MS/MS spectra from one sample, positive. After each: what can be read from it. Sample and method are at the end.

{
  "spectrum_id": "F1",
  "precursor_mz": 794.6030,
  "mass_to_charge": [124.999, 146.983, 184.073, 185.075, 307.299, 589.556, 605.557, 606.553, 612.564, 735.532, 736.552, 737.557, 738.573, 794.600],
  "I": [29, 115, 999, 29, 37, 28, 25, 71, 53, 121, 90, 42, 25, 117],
  "label": ["", "", "C5H15NO4P+", "", "", "", "", "", "", "C43H76O7P+", "", "", "", "C46H85NO7P+ precursor"]
}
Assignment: C46H85NO7P+; most likely C46H84NO7P as [M+H]+. No structure assigned. Likely class: Glycerophospholipids. A better scan would help confirm this. Elutes at 483 s.

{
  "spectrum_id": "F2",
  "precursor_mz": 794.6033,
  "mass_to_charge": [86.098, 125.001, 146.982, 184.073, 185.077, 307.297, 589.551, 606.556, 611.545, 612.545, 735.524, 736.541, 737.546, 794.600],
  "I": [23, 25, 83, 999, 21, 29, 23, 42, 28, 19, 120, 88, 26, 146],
  "label": ["", "", "", "C5H15NO4P+", "", "", "", "C35H77NO4P+", "", "", "", "", "", "C46H85NO7P+ precursor"]
}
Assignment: A weak lead: PC O-38:5, C46H84NO7P, [M+H]+. A better scan would help confirm this. Elutes at 515 s.

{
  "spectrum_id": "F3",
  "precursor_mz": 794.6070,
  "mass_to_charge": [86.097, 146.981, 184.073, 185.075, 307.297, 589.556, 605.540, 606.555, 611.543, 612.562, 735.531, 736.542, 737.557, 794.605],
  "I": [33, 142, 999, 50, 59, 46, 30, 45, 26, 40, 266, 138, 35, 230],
  "label": ["", "", "C5H15NO4P+", "", "", "C39H73O3+", "", "", "", "", "C43H76O7P+", "C43H77O7P+•", "", "C46H85NO7P+ precursor"]
}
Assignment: C46H85NO7P+; most likely C46H84NO7P as [M+H]+. No structure assigned. Likely class: Glycerophospholipids. A better scan would help confirm this. Elutes at 547 s.

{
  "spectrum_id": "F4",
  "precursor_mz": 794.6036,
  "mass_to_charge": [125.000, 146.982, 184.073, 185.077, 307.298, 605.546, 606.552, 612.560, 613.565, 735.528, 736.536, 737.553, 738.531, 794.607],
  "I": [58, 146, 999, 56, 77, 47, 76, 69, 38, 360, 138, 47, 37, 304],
  "label": ["C2H6O4P+", "", "C5H15NO4P+", "", "", "", "", "", "", "C43H76O7P+", "", "", "", "C46H85NO7P+ precursor"]
}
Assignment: C46H85NO7P+; most likely C46H84NO7P as [M+H]+. No structure assigned. Likely class: Glycerophospholipids. A better scan would help confirm this. Elutes at 577 s.

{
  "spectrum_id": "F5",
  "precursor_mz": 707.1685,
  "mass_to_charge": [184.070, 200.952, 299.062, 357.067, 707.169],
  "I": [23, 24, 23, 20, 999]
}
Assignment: Reads as siloxane background ion. A better scan would help confirm this. Elutes at 598 s.

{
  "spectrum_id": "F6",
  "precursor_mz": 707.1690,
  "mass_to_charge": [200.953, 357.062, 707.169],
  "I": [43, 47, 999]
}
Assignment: Reads as siloxane background ion. A better scan would help confirm this. Elutes at 600 s.

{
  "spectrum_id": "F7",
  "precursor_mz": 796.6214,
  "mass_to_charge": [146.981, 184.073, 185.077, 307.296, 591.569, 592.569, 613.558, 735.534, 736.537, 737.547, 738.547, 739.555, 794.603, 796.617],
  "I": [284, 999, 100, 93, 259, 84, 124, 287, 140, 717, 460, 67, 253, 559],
  "label": ["C2H5NaO4P+", "", "", "C19H40NaO+", "", "", "C41H73O3+", "", "", "C41H79NaO7P+", "", "", "", "C44H88NNaO7P+ precursor"]
}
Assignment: Ion formula probably C44H88NNaO7P+. Likely class: Glycerophospholipids. Elutes at 626 s.

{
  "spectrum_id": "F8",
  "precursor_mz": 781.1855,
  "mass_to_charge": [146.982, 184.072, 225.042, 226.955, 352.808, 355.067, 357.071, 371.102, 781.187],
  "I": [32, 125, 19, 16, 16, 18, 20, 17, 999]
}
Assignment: Reads as siloxane background ion. A better scan would help confirm this. Elutes at 626 s.

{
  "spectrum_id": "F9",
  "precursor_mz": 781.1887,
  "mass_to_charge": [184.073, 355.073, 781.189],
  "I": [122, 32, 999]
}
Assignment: Reads as siloxane background ion. A better scan would help confirm this. Elutes at 628 s.

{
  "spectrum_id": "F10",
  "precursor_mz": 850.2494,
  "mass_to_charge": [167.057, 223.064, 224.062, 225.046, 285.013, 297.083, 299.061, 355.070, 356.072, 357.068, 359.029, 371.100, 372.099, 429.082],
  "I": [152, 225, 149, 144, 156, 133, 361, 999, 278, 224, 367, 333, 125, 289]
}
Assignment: Reads as siloxane background ion. Elutes at 654 s.

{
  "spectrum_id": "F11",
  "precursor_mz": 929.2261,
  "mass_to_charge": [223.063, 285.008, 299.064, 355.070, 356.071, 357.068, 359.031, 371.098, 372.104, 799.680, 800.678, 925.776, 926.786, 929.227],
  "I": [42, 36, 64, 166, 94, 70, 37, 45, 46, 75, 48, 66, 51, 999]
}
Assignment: Reads as siloxane background ion. Elutes at 679 s.

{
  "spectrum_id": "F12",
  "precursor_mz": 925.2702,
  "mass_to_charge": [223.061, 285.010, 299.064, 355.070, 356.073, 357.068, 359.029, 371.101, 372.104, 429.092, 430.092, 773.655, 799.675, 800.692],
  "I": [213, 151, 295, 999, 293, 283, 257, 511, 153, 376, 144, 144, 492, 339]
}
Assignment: Reads as siloxane background ion. Elutes at 681 s.

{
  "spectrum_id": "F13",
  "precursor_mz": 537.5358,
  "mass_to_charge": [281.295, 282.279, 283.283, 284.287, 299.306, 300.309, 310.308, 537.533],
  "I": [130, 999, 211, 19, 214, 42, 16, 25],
  "label": ["C18H37N2+", "C18H36NO+", "", "", "C18H39N2O+", "", "", "C34H69N2O2+ precursor"]
}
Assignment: [M+H]+ of C34H68N2O2; a weak lead is N-[2-(hexadecanoylamino)ethyl]hexadecanamide, CCCCCCCCCCCCCCCC(=O)NCCNC(=O)CCCCCCCCCCCCCCC or something close to it. Likely class: Fatty Acyls. Elutes at 716 s.
Candidates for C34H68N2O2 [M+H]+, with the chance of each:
N-[2-(hexadecanoylamino)ethyl]hexadecanamide, CCCCCCCCCCCCCCCC(=O)NCCNC(=O)CCCCCCCCCCCCCCC: 68%
none of these: 32%

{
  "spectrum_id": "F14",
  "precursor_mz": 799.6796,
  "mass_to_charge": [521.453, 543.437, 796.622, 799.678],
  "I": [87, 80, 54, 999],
  "label": ["C31H62NaO4+", "C33H60NaO4+", "", "C49H92NaO6+ precursor"]
}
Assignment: C49H92NaO6+; most likely C49H92O6 as [M+Na]+. No structure assigned. Likely class: Glycerolipids. Elutes at 719 s.

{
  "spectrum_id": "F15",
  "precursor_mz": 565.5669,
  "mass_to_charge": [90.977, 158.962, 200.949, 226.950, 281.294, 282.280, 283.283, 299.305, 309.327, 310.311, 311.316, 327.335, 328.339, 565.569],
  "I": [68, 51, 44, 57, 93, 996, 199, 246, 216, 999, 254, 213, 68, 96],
  "label": ["", "", "", "", "C18H37N2+", "C18H36NO+", "", "C18H39N2O+", "C20H41N2+", "C20H40NO+", "", "C20H43N2O+", "", "C36H73N2O2+ precursor"]
}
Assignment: [M+H]+ of C36H72N2O2; a weak lead is N-[2-(hexadecanoylamino)ethyl]octadecanamide, CCCCCCCCCCCCCCCCCC(=O)NCCNC(=O)CCCCCCCCCCCCCCC or something close to it. Likely class: Fatty Acyls. Elutes at 785 s.
Candidates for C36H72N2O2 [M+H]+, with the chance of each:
N-[2-(hexadecanoylamino)ethyl]octadecanamide, CCCCCCCCCCCCCCCCCC(=O)NCCNC(=O)CCCCCCCCCCCCCCC: 56%
none of these: 44%

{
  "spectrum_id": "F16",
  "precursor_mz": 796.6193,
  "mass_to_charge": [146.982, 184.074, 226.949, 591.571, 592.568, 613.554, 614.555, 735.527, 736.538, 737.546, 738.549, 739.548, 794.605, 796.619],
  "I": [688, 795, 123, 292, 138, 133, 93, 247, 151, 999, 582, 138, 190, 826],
  "label": ["C2H5NaO4P+", "", "", "", "", "", "", "", "", "C41H79NaO7P+", "", "", "", "C44H88NNaO7P+ precursor"]
}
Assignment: Ion formula probably C44H88NNaO7P+. Likely class: Glycerophospholipids. Elutes at 788 s.

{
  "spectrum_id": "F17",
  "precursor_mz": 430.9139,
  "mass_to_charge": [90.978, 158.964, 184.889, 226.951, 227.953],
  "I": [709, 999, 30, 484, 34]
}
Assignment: Probably not a sample metabolite as such: salt cluster ion, C6H6O12Na7+. Elutes at 790 s.

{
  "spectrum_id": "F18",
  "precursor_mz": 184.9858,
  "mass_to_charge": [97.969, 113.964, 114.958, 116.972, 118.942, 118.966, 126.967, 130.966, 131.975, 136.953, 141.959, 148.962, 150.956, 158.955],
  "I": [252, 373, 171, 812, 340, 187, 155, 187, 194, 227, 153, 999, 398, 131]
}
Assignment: Reads as inorganic or metal-containing ion. Elutes at 796 s.

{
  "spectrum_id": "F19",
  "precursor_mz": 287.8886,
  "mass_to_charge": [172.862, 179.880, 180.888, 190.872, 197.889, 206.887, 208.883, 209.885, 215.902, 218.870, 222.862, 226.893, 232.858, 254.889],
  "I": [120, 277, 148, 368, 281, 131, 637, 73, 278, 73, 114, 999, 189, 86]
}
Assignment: Reads as inorganic or metal-containing ion. Elutes at 798 s.

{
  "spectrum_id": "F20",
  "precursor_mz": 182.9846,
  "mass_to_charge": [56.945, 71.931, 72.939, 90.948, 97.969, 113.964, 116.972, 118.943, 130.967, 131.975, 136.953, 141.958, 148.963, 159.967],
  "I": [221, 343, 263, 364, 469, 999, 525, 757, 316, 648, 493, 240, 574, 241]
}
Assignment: Reads as inorganic or metal-containing ion. Elutes at 798 s.

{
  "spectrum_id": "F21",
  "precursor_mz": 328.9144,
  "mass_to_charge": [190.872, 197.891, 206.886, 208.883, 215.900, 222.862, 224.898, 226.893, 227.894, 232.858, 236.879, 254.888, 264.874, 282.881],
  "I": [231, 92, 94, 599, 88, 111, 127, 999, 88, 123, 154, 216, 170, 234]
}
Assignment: Reads as inorganic or metal-containing ion. Elutes at 802 s.

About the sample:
MS platform: maXis
Run type: blank
Method: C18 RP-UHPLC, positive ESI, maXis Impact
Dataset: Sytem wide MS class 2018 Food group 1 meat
Tags: meat, food, GFOP
Repository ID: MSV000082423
